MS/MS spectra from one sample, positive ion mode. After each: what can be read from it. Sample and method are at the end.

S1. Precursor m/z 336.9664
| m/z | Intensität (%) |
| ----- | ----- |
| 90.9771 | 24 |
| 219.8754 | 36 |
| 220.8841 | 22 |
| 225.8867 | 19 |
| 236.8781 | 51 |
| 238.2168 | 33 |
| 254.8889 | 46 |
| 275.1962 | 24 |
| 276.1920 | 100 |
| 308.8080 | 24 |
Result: Likely inorganic or metal-containing ion. (p = 0.80). Observed at 4645 s.

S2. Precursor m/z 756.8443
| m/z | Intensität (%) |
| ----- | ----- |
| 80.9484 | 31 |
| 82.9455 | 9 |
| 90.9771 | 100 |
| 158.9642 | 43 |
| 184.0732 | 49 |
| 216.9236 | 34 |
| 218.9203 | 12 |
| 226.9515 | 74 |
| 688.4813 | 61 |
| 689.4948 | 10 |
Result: No formula scored well. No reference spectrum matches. Observed at 4647 s.

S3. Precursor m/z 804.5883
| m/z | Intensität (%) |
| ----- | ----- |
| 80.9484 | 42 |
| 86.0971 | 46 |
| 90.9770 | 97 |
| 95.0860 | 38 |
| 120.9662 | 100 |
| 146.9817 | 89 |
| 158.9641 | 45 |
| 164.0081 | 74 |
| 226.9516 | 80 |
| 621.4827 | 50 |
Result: Ion formula probably C45H84NNaO7P+. Observed at 4648 s.

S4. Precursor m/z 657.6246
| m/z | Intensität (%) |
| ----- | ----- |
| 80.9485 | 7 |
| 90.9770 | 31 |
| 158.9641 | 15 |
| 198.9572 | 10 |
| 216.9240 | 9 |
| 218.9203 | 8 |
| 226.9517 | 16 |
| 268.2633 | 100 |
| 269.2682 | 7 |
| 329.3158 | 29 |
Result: Ion formula probably C38H81N4O4+. Observed at 4659 s.

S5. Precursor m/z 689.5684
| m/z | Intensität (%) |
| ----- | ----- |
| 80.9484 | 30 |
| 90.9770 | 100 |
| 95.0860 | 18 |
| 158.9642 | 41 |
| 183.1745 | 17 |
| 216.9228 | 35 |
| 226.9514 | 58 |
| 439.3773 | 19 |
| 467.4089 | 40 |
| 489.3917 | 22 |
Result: Fragments with one fitting formula: 95.0860 C7H11+. No formula scored well. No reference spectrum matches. Observed at 4663 s.

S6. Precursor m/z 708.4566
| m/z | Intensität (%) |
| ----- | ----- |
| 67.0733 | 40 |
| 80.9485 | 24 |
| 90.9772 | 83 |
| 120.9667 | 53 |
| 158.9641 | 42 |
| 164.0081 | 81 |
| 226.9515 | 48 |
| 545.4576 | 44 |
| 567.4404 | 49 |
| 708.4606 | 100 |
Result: The ion is C37H68NNaO8P+. Observed at 4672 s.

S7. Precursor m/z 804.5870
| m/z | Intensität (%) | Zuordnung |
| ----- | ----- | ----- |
| 81.0704 | 36 | C6H9+ |
| 86.0970 | 39 | C5H12N+ |
| 90.9771 | 100 |  |
| 120.9661 | 89 |  |
| 146.9818 | 91 | C2H5NaO4P+ |
| 158.9641 | 62 |  |
| 164.0085 | 77 | C2H8NNaO4P+ |
| 216.9231 | 43 |  |
| 226.9515 | 74 |  |
| 621.4885 | 61 |  |
Result: Ion formula probably C45H84NNaO7P+. (p = 0.54). Observed at 4678 s.

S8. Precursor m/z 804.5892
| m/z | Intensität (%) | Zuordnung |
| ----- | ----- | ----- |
| 81.0705 | 34 | C6H9+ |
| 90.9771 | 95 |  |
| 95.0859 | 29 | C7H11+ |
| 120.9665 | 79 |  |
| 146.9819 | 75 | C2H5NaO4P+ |
| 158.9643 | 49 |  |
| 164.0085 | 100 | C2H8NNaO4P+ |
| 216.9229 | 27 |  |
| 226.9516 | 56 |  |
| 621.4857 | 38 |  |
Result: Ion formula probably C45H84NNaO7P+. (p = 0.54). Observed at 4702 s.

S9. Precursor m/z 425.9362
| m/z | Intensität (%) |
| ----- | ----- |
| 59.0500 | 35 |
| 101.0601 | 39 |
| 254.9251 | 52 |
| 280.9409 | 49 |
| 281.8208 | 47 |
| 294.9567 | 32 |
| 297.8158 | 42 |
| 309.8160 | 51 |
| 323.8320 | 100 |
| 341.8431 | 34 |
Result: Likely inorganic or metal-containing ion. (p = 0.80). Observed at 4713 s.

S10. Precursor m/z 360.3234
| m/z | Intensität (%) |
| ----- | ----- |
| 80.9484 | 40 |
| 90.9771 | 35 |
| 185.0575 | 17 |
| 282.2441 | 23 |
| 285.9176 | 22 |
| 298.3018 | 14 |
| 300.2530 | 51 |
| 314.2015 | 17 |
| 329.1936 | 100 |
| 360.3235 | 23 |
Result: No formula scored well. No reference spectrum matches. Observed at 4726 s.

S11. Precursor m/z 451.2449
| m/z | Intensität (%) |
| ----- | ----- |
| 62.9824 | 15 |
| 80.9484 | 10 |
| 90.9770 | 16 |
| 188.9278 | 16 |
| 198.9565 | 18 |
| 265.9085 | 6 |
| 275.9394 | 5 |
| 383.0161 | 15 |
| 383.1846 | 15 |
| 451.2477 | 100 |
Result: Neutral losses: C5H8 to 383.1846. No formula scored well. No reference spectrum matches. Observed at 4743 s.

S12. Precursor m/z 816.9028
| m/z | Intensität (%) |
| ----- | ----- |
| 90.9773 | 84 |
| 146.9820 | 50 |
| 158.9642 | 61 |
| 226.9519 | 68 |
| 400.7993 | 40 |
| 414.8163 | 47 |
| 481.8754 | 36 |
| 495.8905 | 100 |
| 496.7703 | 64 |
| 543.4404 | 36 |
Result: No formula scored well. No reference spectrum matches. Observed at 4753 s.

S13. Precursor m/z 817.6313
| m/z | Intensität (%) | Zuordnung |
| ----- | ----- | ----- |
| 67.0549 | 17 | C5H7+ |
| 81.0704 | 29 | C6H9+ |
| 90.9771 | 28 |  |
| 95.0859 | 47 | C7H11+ |
| 109.1014 | 29 | C8H13+ |
| 226.9511 | 19 |  |
| 495.8878 | 18 |  |
| 543.4407 | 93 |  |
| 565.4228 | 100 | C35H58NaO4+ |
| 817.6323 | 81 | C51H86NaO6+ (precursor) |
Result: Ion formula probably C51H86NaO6+. (p = 0.63). Observed at 4768 s.

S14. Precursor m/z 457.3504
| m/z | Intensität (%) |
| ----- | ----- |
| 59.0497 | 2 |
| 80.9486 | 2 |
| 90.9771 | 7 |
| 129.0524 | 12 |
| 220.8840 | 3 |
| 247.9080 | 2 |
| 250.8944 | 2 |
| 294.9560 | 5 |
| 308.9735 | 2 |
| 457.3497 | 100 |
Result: Fragments with one fitting formula: 59.0497 C3H7O+. No formula scored well. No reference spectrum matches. Observed at 4770 s.

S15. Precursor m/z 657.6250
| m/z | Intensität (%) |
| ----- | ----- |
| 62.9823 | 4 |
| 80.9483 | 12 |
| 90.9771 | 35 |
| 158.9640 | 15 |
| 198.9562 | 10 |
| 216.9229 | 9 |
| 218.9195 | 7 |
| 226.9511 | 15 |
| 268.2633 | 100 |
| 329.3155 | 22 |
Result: Ion formula probably C38H81N4O4+. (p = 0.87). Observed at 4772 s.
Possible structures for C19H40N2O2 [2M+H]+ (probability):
- N,N-dimethyl-3-(tetradecanoylamino)propan-1-amine oxide, CCCCCCCCCCCCCC(=O)NCCC[N+](C)(C)[O-] 30%
- other 70%

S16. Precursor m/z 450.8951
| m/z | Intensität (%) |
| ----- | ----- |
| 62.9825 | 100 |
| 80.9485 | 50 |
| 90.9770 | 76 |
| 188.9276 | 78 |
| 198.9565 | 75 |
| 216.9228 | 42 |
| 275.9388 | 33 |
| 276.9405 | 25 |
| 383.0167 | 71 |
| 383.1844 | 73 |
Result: Likely inorganic or metal-containing ion. (p = 0.80). Observed at 4774 s.

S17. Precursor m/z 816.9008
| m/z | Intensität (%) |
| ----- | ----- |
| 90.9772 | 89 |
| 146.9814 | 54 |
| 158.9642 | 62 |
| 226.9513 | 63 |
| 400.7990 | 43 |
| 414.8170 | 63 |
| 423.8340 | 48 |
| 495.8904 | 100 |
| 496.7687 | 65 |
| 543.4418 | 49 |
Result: No formula scored well. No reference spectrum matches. Observed at 4775 s.

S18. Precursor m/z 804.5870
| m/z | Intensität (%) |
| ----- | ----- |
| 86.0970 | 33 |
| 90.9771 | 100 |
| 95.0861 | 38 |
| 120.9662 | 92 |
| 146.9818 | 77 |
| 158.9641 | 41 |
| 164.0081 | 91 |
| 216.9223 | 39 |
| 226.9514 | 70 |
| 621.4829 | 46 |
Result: Ion formula probably C45H84NNaO7P+. Observed at 4780 s.

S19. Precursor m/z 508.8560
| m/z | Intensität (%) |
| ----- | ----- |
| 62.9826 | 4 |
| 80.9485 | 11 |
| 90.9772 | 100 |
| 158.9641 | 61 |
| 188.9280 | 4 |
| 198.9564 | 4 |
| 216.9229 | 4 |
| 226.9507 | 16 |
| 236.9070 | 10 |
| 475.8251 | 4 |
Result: Likely inorganic or metal-containing ion. (p = 0.80). Observed at 4786 s.

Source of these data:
Source: Bathymodiolus childressi
MS platform: Q Exactive
Preparation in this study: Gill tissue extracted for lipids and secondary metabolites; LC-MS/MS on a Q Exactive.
Material: gill tissue
Title: Bathymodiolus comp
MassIVE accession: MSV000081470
